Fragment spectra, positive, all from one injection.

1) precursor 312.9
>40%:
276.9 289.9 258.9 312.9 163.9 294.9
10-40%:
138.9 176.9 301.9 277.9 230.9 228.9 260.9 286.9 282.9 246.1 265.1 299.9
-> Reads as inorganic or metal-containing ion. RT 49.5 min.

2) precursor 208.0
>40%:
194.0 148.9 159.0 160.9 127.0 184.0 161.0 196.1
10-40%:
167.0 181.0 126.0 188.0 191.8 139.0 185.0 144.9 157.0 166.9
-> Reads as inorganic or metal-containing ion. RT 49.6 min.

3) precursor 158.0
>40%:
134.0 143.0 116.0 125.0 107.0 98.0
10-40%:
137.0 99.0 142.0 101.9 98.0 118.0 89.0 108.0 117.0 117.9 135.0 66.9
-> Reads as inorganic or metal-containing ion. RT 49.7 min.

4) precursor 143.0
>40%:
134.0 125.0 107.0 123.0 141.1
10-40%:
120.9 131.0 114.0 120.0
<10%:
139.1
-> Tentative composition C2H7O3S2+. RT 49.7 min.

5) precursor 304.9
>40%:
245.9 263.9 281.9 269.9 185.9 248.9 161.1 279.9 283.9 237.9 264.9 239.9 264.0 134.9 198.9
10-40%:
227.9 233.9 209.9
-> Reads as inorganic or metal-containing ion. RT 49.8 min.

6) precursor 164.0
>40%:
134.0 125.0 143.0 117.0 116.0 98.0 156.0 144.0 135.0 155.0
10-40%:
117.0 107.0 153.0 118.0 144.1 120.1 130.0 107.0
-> Reads as inorganic or metal-containing ion. RT 49.9 min.

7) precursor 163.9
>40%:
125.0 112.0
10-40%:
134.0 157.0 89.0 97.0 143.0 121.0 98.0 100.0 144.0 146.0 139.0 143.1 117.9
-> Reads as inorganic or metal-containing ion. RT 50.0 min.

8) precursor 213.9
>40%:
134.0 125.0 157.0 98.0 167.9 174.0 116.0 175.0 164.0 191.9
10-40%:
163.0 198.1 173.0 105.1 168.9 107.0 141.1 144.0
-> Reads as inorganic or metal-containing ion. RT 50.0 min.

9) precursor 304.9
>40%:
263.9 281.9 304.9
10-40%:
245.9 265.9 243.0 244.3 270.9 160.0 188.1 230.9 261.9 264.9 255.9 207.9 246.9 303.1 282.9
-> Reads as inorganic or metal-containing ion. RT 50.0 min.

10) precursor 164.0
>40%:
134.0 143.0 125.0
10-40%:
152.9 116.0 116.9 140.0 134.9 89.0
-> Reads as inorganic or metal-containing ion. RT 50.0 min.

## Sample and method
Organism: Mus musculus
Instrument: maXis
Sample metadata: material: brain
Project: Autism MIA mouse model 20140808
MassIVE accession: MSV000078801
